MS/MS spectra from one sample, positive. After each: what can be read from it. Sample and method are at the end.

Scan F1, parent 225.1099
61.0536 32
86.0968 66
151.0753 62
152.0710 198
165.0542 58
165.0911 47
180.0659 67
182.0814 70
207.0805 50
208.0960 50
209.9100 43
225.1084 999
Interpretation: Fragments with one fitting formula: 151.0753 C9H11O2+, 86.0968 C5H12N+. Often a marker: 86.0968 (leucine or isoleucine immonium); isomers are possible. tR 0.6 min.

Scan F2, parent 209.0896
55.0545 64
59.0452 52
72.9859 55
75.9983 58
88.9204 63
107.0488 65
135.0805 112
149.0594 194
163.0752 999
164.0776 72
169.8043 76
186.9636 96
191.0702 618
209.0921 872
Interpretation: Fragments with one fitting formula: 55.0545 C4H7+. tR 0.8 min.

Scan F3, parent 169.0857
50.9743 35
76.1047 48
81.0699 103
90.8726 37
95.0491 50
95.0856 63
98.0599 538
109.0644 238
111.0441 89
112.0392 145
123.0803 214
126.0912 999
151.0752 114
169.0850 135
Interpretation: Ion C9H13O3+, likely [M+H]+ of C9H12O3; structure open. Some main peaks are unassigned, so the spectrum may be mixed. tR 0.9 min.

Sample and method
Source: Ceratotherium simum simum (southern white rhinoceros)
Acquired on: Q Exactive
Method: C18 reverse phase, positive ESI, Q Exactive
Sex: male
Extract: methanol-water (1:1)
Material: feces
Health: healthy
Data set: SD Zoo - Rhino fecal samples 2019
